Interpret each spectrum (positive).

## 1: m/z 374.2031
x:72.0808 | rel:100 | assignment:C4H10N+
x:117.1022 | rel:31 | assignment:C5H13N2O+
x:147.0763 | rel:27 | assignment:C5H11N2O3+
x:86.0964 | rel:19 | assignment:C5H12N+
x:228.1342 | rel:16 | assignment:C10H18N3O3+
x:211.1075 | rel:15 | assignment:C10H15N2O3+
x:257.1242 | rel:15 | assignment:C10H17N4O4+
x:130.0499 | rel:15 | assignment:C5H8NO3+
x:70.0652 | rel:14 | assignment:C4H8N+
x:258.1080 | rel:13 | assignment:C10H16N3O5+
x:129.1022 | rel:12 | assignment:C6H13N2O+
x:169.0972 | rel:10 | assignment:C8H13N2O2+
x:200.1391 | rel:9 | assignment:C9H18N3O2+
x:241.0816 | rel:8 | assignment:C10H13N2O5+
x:133.0607 | rel:7 | assignment:C4H9N2O3+
x:141.1023 | rel:7 | assignment:C7H13N2O+
x:84.0444 | rel:7 | assignment:C4H6NO+
x:84.0808 | rel:6 | assignment:C5H10N+
x:147.1126 | rel:6 | assignment:C6H15N2O2+
x:194.0811 | rel:5 | assignment:C10H12NO3+
x:215.1388 | rel:5 | assignment:C10H19N2O3+
x:101.0709 | rel:5 | assignment:C4H9N2O+
x:183.1131 | rel:5 | assignment:C9H15N2O2+
x:240.0971 | rel:4 | assignment:C10H14N3O4+
x:171.1495 | rel:4 | assignment:C9H19N2O+
x:171.1125 | rel:4
x:197.1286 | rel:4
x:143.1178 | rel:3
Result: [M+H]+ of C15H27N5O6; a weak lead is Val-Gln-Gln, CC(C)C(N)C(=O)NC(CCC(N)=O)C(=O)NC(CCC(N)=O)C(=O)O or something close to it. Estimated probability 0.61. Retention 1.3 min.
Possible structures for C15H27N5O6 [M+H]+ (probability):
0.61 Val-Gln-Gln, CC(C)C(N)C(=O)NC(CCC(N)=O)C(=O)NC(CCC(N)=O)C(=O)O
0.39 something else

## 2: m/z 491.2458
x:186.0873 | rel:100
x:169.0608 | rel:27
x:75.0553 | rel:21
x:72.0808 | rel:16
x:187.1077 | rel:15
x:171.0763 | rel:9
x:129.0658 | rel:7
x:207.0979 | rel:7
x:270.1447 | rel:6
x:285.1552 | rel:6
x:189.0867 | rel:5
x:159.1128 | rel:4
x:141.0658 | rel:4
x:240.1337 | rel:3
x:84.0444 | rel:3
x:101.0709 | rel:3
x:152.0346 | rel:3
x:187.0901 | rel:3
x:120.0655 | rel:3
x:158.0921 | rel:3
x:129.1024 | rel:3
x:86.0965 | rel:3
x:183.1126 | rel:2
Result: Low-mass fragments fit 171.0763 C7H11N2O3+, 169.0608 C7H9N2O3+, 129.0658 C5H9N2O2+, 75.0553 C2H7N2O+, 72.0808 C4H10N+. Retention 1.0 min.

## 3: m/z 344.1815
x:70.0652 | rel:100 | assignment:C4H8N+
x:169.1335 | rel:90 | assignment:C9H17N2O+
x:197.1284 | rel:22 | assignment:C10H17N2O2+
x:247.1287 | rel:15 | assignment:C10H19N2O5+ (loss of C5H7NO)
x:72.0809 | rel:13 | assignment:C4H10N+
x:148.0604 | rel:8 | assignment:C5H10NO4+
x:84.0808 | rel:8 | assignment:C5H10N+
x:86.0965 | rel:7 | assignment:C5H12N+
x:215.1389 | rel:6 | assignment:C10H19N2O3+
x:244.1652 | rel:6 | assignment:C11H22N3O3+
x:129.1021 | rel:5 | assignment:C6H13N2O+
x:187.1075 | rel:5 | assignment:C8H15N2O3+
x:170.1372 | rel:3
x:344.1822 | rel:3 | assignment:C15H26N3O6+ (precursor)
x:226.1544 | rel:2
x:110.0709 | rel:2
Result: Likely Pro-Val-Glu, CC(C)C(NC(=O)C1CCCN1)C(=O)NC(CCC(=O)O)C(=O)O or a close isomer (C15H25N3O6, [M+H]+). Estimated probability 0.71. Retention 1.4 min.
Possible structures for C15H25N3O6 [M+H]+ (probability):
0.71 Pro-Val-Glu, CC(C)C(NC(=O)C1CCCN1)C(=O)NC(CCC(=O)O)C(=O)O
0.29 something else

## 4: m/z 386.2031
x:169.1335 | rel:100 | assignment:C9H17N2O+
x:70.0652 | rel:83 | assignment:C4H8N+
x:197.1283 | rel:27 | assignment:C10H17N2O2+
x:190.0821 | rel:18 | assignment:C6H12N3O4+
x:129.1023 | rel:17 | assignment:C6H13N2O+
x:173.0556 | rel:14 | assignment:C6H9N2O4+
x:187.1078 | rel:13 | assignment:C8H15N2O3+
x:72.0808 | rel:10 | assignment:C4H10N+
x:110.0714 | rel:9 | assignment:C5H8N3+
x:240.1351 | rel:7 | assignment:C11H18N3O3+
x:156.0768 | rel:6 | assignment:C6H10N3O2+
x:214.1182 | rel:5 | assignment:C9H16N3O3+
x:156.0286 | rel:5 | assignment:C6H6NO4+
x:311.1717 | rel:4
x:289.1501 | rel:3
x:129.0657 | rel:3
x:170.1369 | rel:3
x:87.0553 | rel:3
x:244.1293 | rel:3
x:84.0808 | rel:2
x:222.1236 | rel:2
x:172.0717 | rel:2
Result: Ion C16H28N5O6+, likely [M+H]+ of C16H27N5O6; structure open. Class: Polypeptides. Estimated probability 0.86. Retention 1.5 min.
Possible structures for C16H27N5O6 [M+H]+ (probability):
0.09 CC(C)C(N)C(=O)N1CCCC1C(=O)NCC(=O)NCC(=O)NCC(=O)O
0.05 CC(C)C(NC(=O)C1CCCN1)C(=O)NC(CC(N)=O)C(=O)NCC(=O)O (in silico)
0.04 CC(C)C(NC(=O)C1CCCN1)C(=O)NCC(=O)NC(CC(N)=O)C(=O)O (in silico)
0.82 something else

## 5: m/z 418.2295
x:72.0808 | rel:100 | assignment:C4H10N+
x:143.0815 | rel:30 | assignment:C6H11N2O2+
x:242.1497 | rel:26 | assignment:C11H20N3O3+
x:171.1128 | rel:16 | assignment:C8H15N2O2+
x:197.1285 | rel:14 | assignment:C10H17N2O2+
x:115.0865 | rel:12 | assignment:C5H11N2O+
x:143.1179 | rel:11 | assignment:C7H15N2O+
x:129.1023 | rel:10 | assignment:C6H13N2O+
x:159.0766 | rel:7 | assignment:C6H11N2O3+
x:201.0869 | rel:7 | assignment:C8H13N2O4+
x:86.0965 | rel:7 | assignment:C5H12N+
x:177.0873 | rel:7 | assignment:C6H13N2O4+
x:70.0652 | rel:7 | assignment:C4H8N+
x:84.0808 | rel:7 | assignment:C5H10N+
x:187.1081 | rel:6 | assignment:C8H15N2O3+
x:110.0714 | rel:6 | assignment:C5H8N3+
x:102.0550 | rel:6 | assignment:C4H8NO2+
x:259.0921 | rel:5 | assignment:C10H15N2O6+
x:241.0825 | rel:5 | assignment:C10H13N2O5+
x:148.0604 | rel:4 | assignment:C5H10NO4+
x:173.0922 | rel:4 | assignment:C7H13N2O3+
x:200.1024 | rel:4 | assignment:C8H14N3O3+
x:84.0445 | rel:4
x:258.1451 | rel:4
x:101.0710 | rel:4
x:188.1112 | rel:3
x:155.0813 | rel:3
x:147.1124 | rel:3
Result: Ion C17H32N5O7+, likely [M+H]+ of C17H31N5O7; structure open. Estimated probability 0.88. Retention 1.3 min.

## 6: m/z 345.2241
x:345.2240 | rel:100 | assignment:C14H29N6O4+ (precursor)
x:70.0652 | rel:47 | assignment:C4H8N+
x:211.1551 | rel:44 | assignment:C10H19N4O+
x:328.1974 | rel:30 | assignment:C14H26N5O4+ (loss of NH3)
x:274.1870 | rel:25 | assignment:C11H24N5O3+ (loss of C3H5NO)
x:169.1335 | rel:23 | assignment:C9H17N2O+
x:157.1084 | rel:20 | assignment:C6H13N4O+
x:60.0559 | rel:16
x:228.1818 | rel:15 | assignment:C10H22N5O+
x:72.0808 | rel:15 | assignment:C4H10N+
x:112.0869 | rel:15 | assignment:C5H10N3+
x:256.1765 | rel:14 | assignment:C11H22N5O2+ (loss of C3H7NO2)
x:147.0764 | rel:12 | assignment:C5H11N2O3+
x:257.1599 | rel:11 | assignment:C11H21N4O3+ (loss of C3H8N2O)
x:187.1076 | rel:9 | assignment:C8H15N2O3+
x:140.0818 | rel:9 | assignment:C6H10N3O+
x:130.0498 | rel:8 | assignment:C5H8NO3+
x:171.1491 | rel:8 | assignment:C9H19N2O+
x:197.1284 | rel:8 | assignment:C10H17N2O2+
x:189.1233 | rel:7 | assignment:C8H17N2O3+
x:88.0757 | rel:7 | assignment:C4H10NO+
x:196.1444 | rel:6 | assignment:C10H18N3O+
x:239.1500 | rel:5 | assignment:C11H19N4O2+
x:115.0865 | rel:5 | assignment:C5H11N2O+
x:286.1755 | rel:4 | assignment:C13H24N3O4+ (loss of CH5N3)
x:186.1240 | rel:4 | assignment:C8H16N3O2+
x:169.0971 | rel:3 | assignment:C8H13N2O2+
x:141.1021 | rel:3 | assignment:C7H13N2O+
Result: [M+H]+ of C14H28N6O4; a weak lead is Arg-Val-Ala, CC(NC(=O)C(NC(=O)C(N)CCCN=C(N)N)C(C)C)C(=O)O or something close to it. Estimated probability 0.51. Retention 0.9 min.
Possible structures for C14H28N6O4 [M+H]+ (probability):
0.35 Arg-Val-Ala, CC(NC(=O)C(NC(=O)C(N)CCCN=C(N)N)C(C)C)C(=O)O
0.65 something else

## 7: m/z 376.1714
x:72.0808 | rel:100 | assignment:C4H10N+
x:201.1232 | rel:97 | assignment:C9H17N2O3+
x:183.1128 | rel:56 | assignment:C9H15N2O2+
x:148.0603 | rel:53 | assignment:C5H10NO4+
x:102.0549 | rel:34 | assignment:C4H8NO2+
x:259.0921 | rel:26 | assignment:C10H15N2O6+
x:130.0498 | rel:22 | assignment:C5H8NO3+
x:84.0444 | rel:21 | assignment:C4H6NO+
x:129.1022 | rel:16 | assignment:C6H13N2O+
x:241.0814 | rel:15 | assignment:C10H13N2O5+
x:229.1182 | rel:13 | assignment:C10H17N2O4+
x:143.1179 | rel:12 | assignment:C7H15N2O+
x:84.0809 | rel:12 | assignment:C5H10N+
x:171.1127 | rel:8 | assignment:C8H15N2O2+
x:86.0966 | rel:8 | assignment:C5H12N+
x:211.1075 | rel:7 | assignment:C10H15N2O3+
x:74.0599 | rel:7 | assignment:C3H8NO+
x:70.0652 | rel:7 | assignment:C4H8N+
x:119.0814 | rel:7 | assignment:C4H11N2O2+
x:147.0763 | rel:5 | assignment:C5H11N2O3+
x:205.0811 | rel:5 | assignment:C7H13N2O5+
x:173.0923 | rel:5 | assignment:C7H13N2O3+
x:156.1017 | rel:5 | assignment:C8H14NO2+
x:187.0713 | rel:4 | assignment:C7H11N2O4+
x:134.0447 | rel:4 | assignment:C4H8NO4+
x:147.1128 | rel:4 | assignment:C6H15N2O2+
x:195.0762 | rel:4 | assignment:C9H11N2O3+
x:247.1291 | rel:4
Result: [M+H]+ of C15H25N3O8; a weak lead is Glu-Val-Glu, CC(C)C(NC(=O)C(N)CCC(=O)O)C(=O)NC(CCC(=O)O)C(=O)O or something close to it. Class: Polypeptides. Estimated probability 0.63. Retention 0.9 min.
Possible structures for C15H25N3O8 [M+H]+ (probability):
0.63 Glu-Val-Glu, CC(C)C(NC(=O)C(N)CCC(=O)O)C(=O)NC(CCC(=O)O)C(=O)O
0.37 something else

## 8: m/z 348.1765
x:137.0458 | rel:100
x:86.0964 | rel:97 | assignment:C5H12N+
x:72.0808 | rel:78 | assignment:C4H10N+
x:173.1284 | rel:52 | assignment:C8H17N2O2+
x:201.1233 | rel:43 | assignment:C9H17N2O3+
x:215.1389 | rel:33 | assignment:C10H19N2O3+
x:217.0817 | rel:25 | assignment:C8H13N2O5+
x:129.1021 | rel:21 | assignment:C6H13N2O+
x:102.0549 | rel:20 | assignment:C4H8NO2+
x:187.1077 | rel:16 | assignment:C8H15N2O3+
x:84.0809 | rel:14 | assignment:C5H10N+
x:231.0974 | rel:14 | assignment:C9H15N2O5+
x:213.0869 | rel:11 | assignment:C9H13N2O4+
x:84.0443 | rel:11 | assignment:C4H6NO+
x:97.0283 | rel:10 | assignment:C5H5O2+
x:187.1441 | rel:9 | assignment:C9H19N2O2+
x:229.1183 | rel:8 | assignment:C10H17N2O4+
x:243.1342 | rel:8 | assignment:C11H19N2O4+
x:120.0655 | rel:8 | assignment:C4H10NO3+
x:106.0500 | rel:8 | assignment:C3H8NO3+
x:101.0713 | rel:7 | assignment:C4H9N2O+
x:183.1133 | rel:7 | assignment:C9H15N2O2+
x:131.1179 | rel:6 | assignment:C6H15N2O+
x:130.0499 | rel:6 | assignment:C5H8NO3+
x:148.0602 | rel:6 | assignment:C5H10NO4+
x:199.0713 | rel:6 | assignment:C8H11N2O4+
x:74.0601 | rel:5 | assignment:C3H8NO+
x:147.1127 | rel:5 | assignment:C6H15N2O2+
Result: Ion C14H26N3O7+, likely [M+H]+ of C14H25N3O7; structure open. Class: Polypeptides. Estimated probability 0.96. Retention 1.2 min.

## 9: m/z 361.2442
x:129.1022 | rel:100 | assignment:C6H13N2O+
x:86.0964 | rel:47 | assignment:C5H12N+
x:84.0808 | rel:38 | assignment:C5H10N+
x:72.0808 | rel:33 | assignment:C4H10N+
x:187.1077 | rel:14 | assignment:C8H15N2O3+
x:197.1647 | rel:11 | assignment:C11H21N2O+
x:117.1023 | rel:7 | assignment:C5H13N2O+
x:183.1129 | rel:7 | assignment:C9H15N2O2+
x:101.1073 | rel:7 | assignment:C5H13N2+
x:187.1439 | rel:6 | assignment:C9H19N2O2+
x:242.1861 | rel:6 | assignment:C12H24N3O2+
x:248.0871 | rel:5
x:231.0609 | rel:5
x:244.0925 | rel:5
x:211.1076 | rel:5
x:130.0500 | rel:5 | assignment:C5H8NO3+
x:147.0764 | rel:4 | assignment:C5H11N2O3+
x:245.0760 | rel:4
x:133.0607 | rel:4 | assignment:C4H9N2O3+
x:134.0446 | rel:4
x:224.1755 | rel:4
x:228.1340 | rel:4
x:147.1127 | rel:4
x:361.2448 | rel:3 | assignment:C16H33N4O5+ (precursor)
x:201.1235 | rel:3
x:70.0652 | rel:3
x:200.1389 | rel:3
x:130.1057 | rel:3
Result: [M+H]+ of C16H32N4O5; a weak lead is Leu-Lys-Thr, CC(C)CC(N)C(=O)NC(CCCCN)C(=O)NC(C(=O)O)C(C)O or something close to it. Estimated probability 0.50. Retention 1.5 min.

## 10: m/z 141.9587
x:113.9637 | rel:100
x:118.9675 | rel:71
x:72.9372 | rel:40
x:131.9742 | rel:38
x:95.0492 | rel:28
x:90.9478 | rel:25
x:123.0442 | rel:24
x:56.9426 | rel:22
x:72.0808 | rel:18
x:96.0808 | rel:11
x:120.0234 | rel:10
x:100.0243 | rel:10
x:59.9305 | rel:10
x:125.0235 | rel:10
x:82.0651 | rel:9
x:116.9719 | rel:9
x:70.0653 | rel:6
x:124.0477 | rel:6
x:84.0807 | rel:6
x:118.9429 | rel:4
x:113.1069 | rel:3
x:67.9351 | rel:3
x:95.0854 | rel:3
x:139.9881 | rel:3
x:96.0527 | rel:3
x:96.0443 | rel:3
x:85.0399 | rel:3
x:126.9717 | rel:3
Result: Reads as inorganic or metal-containing ion. This scan alone may not settle the call. Estimated probability 0.78. Retention 1.3 min.

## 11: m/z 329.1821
x:187.1077 | rel:100 | assignment:C8H15N2O3+
x:70.0652 | rel:60 | assignment:C4H8N+
x:115.0866 | rel:14 | assignment:C5H11N2O+
x:143.0815 | rel:5 | assignment:C6H11N2O2+
x:175.1189 | rel:3
x:188.1114 | rel:3
x:129.1022 | rel:3
x:84.0808 | rel:2
x:141.1022 | rel:2
Result: [M+H]+ of C14H24N4O5; a weak lead is CC(N)C(=O)NC(C)C(=O)N1CCCC1C(=O)NC(C)C(=O)O or something close to it. Class: Polypeptides. Estimated probability 0.52. Retention 0.7 min.
Possible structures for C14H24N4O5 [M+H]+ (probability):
0.49 CC(N)C(=O)NC(C)C(=O)N1CCCC1C(=O)NC(C)C(=O)O
0.51 something else

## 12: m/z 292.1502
x:147.0764 | rel:100 | assignment:C5H11N2O3+
x:72.0808 | rel:80 | assignment:C4H10N+
x:175.0713 | rel:53 | assignment:C6H11N2O4+
x:205.1182 | rel:46 | assignment:C8H17N2O4+ (loss of C3H5NO2)
x:60.0447 | rel:45 | assignment:C2H6NO+
x:118.0863 | rel:41 | assignment:C5H12NO2+
x:159.1128 | rel:38 | assignment:C7H15N2O2+
x:129.0658 | rel:37 | assignment:C5H9N2O2+
x:102.0550 | rel:30 | assignment:C4H8NO2+
x:159.0279 | rel:25 | assignment:C6H7O5+
x:187.1078 | rel:17 | assignment:C8H15N2O3+
x:86.0964 | rel:12 | assignment:C5H12N+
x:169.0970 | rel:11 | assignment:C8H13N2O2+
x:193.0820 | rel:11 | assignment:C6H13N2O5+ (loss of C5H9NO)
x:157.0611 | rel:10 | assignment:C6H9N2O3+
x:84.0444 | rel:10 | assignment:C4H6NO+
x:178.0587 | rel:9
x:215.1028 | rel:8 | assignment:C9H15N2O4+ (loss of C2H7NO2)
x:274.1394 | rel:7 | assignment:C11H20N3O5+ (loss of H2O)
x:87.0997 | rel:6
x:70.0651 | rel:5 | assignment:C4H8N+
x:106.0499 | rel:5 | assignment:C3H8NO3+
x:101.0709 | rel:4 | assignment:C4H9N2O+
x:174.1316 | rel:4
x:136.0758 | rel:4
x:141.1021 | rel:4
x:129.1021 | rel:3
x:110.0712 | rel:3
Result: [M+H]+ of C11H21N3O6; a weak lead is Ser-Ser-Val, CC(C)C(NC(=O)C(CO)NC(=O)C(N)CO)C(=O)O or something close to it. Estimated probability 0.51. Retention 1.2 min.
Possible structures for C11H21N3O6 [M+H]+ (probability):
0.39 Ser-Ser-Val, CC(C)C(NC(=O)C(CO)NC(=O)C(N)CO)C(=O)O
0.61 something else

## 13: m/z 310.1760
x:84.0808 | rel:100 | assignment:C5H10N+
x:136.0756 | rel:35 | assignment:C8H10NO+
x:129.1022 | rel:25 | assignment:C6H13N2O+
x:147.0763 | rel:14 | assignment:C5H11N2O3+
x:147.1127 | rel:12 | assignment:C6H15N2O2+
x:101.1073 | rel:8 | assignment:C5H13N2+
x:293.1487 | rel:8 | assignment:C15H21N2O4+ (loss of NH3)
x:130.0499 | rel:7 | assignment:C5H8NO3+
x:310.1756 | rel:5 | assignment:C15H24N3O4+ (precursor)
x:130.0861 | rel:5 | assignment:C6H12NO2+
x:85.0841 | rel:3
x:84.0445 | rel:2
x:207.1125 | rel:2
x:147.0440 | rel:2
Result: [M+H]+ of C15H23N3O4; a weak lead is H-Lys-Tyr-OH, NCCCCC(N)C(=O)NC(Cc1ccc(O)cc1)C(=O)O or something close to it. Class: Carboxylic acids and derivatives. Estimated probability 0.52. Retention 1.4 min.
Possible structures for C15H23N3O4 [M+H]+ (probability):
0.39 H-Lys-Tyr-OH, NCCCCC(N)C(=O)NC(Cc1ccc(O)cc1)C(=O)O
0.16 tyrosyllysine, NCCCCC(NC(=O)C(N)Cc1ccc(O)cc1)C(=O)O
0.45 something else

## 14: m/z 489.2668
x:101.0709 | rel:100 | assignment:C4H9N2O+
x:72.0808 | rel:95 | assignment:C4H10N+
x:273.1191 | rel:80 | assignment:C10H17N4O5+
x:129.1021 | rel:64 | assignment:C6H13N2O+
x:171.1490 | rel:63 | assignment:C9H19N2O+
x:70.0652 | rel:58 | assignment:C4H8N+
x:256.0924 | rel:53 | assignment:C10H14N3O5+
x:106.0498 | rel:51 | assignment:C3H8NO3+
x:84.0443 | rel:30 | assignment:C4H6NO+
x:84.0807 | rel:29 | assignment:C5H10N+
x:86.0964 | rel:27 | assignment:C5H12N+
x:199.1442 | rel:25 | assignment:C10H19N2O2+
x:228.1338 | rel:21 | assignment:C10H18N3O3+
x:186.0872 | rel:19 | assignment:C7H12N3O3+
x:168.0767 | rel:15 | assignment:C7H10N3O2+
x:274.0993 | rel:13 | assignment:C5H16N5O8+
x:147.1126 | rel:11 | assignment:C6H15N2O2+
x:240.1340 | rel:11 | assignment:C11H18N3O3+
x:169.0610 | rel:11 | assignment:C7H9N2O3+
x:157.0971 | rel:10 | assignment:C7H13N2O2+
x:239.1490 | rel:10 | assignment:C10H23O6+
x:200.1391 | rel:10 | assignment:C9H18N3O2+
x:147.0757 | rel:10 | assignment:C5H11N2O3+
x:185.0914 | rel:10 | assignment:C8H13N2O3+
x:110.0712 | rel:9 | assignment:C5H8N3+
x:211.1072 | rel:8 | assignment:C10H15N2O3+
x:230.1132 | rel:8 | assignment:C9H16N3O4+
x:88.0393 | rel:8 | assignment:C3H6NO2+
Result: Ion C20H37N6O8+, likely [M+H]+ of C20H36N6O8; structure open. Class: Carboxylic acids and derivatives. This scan alone may not settle the call. Estimated probability 0.92. Retention 0.7 min.
Possible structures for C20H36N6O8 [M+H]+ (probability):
0.15 CC(NC(=O)C(NC(=O)C(N)C(C)C)C(C)C)C(=O)NC(CC(N)=O)C(=O)NC(CO)C(=O)O (in silico)
0.85 something else

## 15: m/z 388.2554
x:129.1021 | rel:100 | assignment:C6H13N2O+
x:86.0964 | rel:92 | assignment:C5H12N+
x:84.0807 | rel:32 | assignment:C5H10N+
x:147.0764 | rel:29 | assignment:C5H11N2O3+
x:131.1178 | rel:22 | assignment:C6H15N2O+
x:130.0499 | rel:19 | assignment:C5H8NO3+
x:70.0652 | rel:15 | assignment:C4H8N+
x:257.1244 | rel:14 | assignment:C10H17N4O4+
x:258.1074 | rel:13 | assignment:C10H16N3O5+
x:147.1127 | rel:11 | assignment:C6H15N2O2+
x:84.0443 | rel:10 | assignment:C4H6NO+
x:241.0817 | rel:9
x:215.1388 | rel:9 | assignment:C10H19N2O3+
x:225.1232 | rel:8 | assignment:C11H17N2O3+
x:242.1495 | rel:7 | assignment:C11H20N3O3+
x:276.1549 | rel:7 | assignment:C11H22N3O5+
x:130.0862 | rel:6 | assignment:C6H12NO2+
x:101.1074 | rel:6 | assignment:C5H13N2+
x:72.0808 | rel:5 | assignment:C4H10N+
x:240.0975 | rel:5
x:196.1439 | rel:5 | assignment:C10H18N3O+
x:102.0550 | rel:5 | assignment:C4H8NO2+
x:129.0658 | rel:5 | assignment:C5H9N2O2+
x:258.1477 | rel:4
x:110.0710 | rel:4 | assignment:C5H8N3+
x:101.0709 | rel:4 | assignment:C4H9N2O+
x:214.1550 | rel:4
x:197.1283 | rel:4
Result: Ion C17H34N5O5+, likely [M+H]+ of C17H33N5O5; structure open. Class: Polypeptides. Estimated probability 0.93. Retention 0.7 min.
Possible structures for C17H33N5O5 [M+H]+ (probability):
0.16 glutaminylisoleucyllysine, CCC(C)C(NC(=O)C(N)CCC(N)=O)C(=O)NC(CCCCN)C(=O)O
0.14 glutaminylleucyllysine, CC(C)CC(NC(=O)C(N)CCC(N)=O)C(=O)NC(CCCCN)C(=O)O
0.70 something else

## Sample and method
Species named by the depositors: Mammalia
Acquired on: Q Exactive
Run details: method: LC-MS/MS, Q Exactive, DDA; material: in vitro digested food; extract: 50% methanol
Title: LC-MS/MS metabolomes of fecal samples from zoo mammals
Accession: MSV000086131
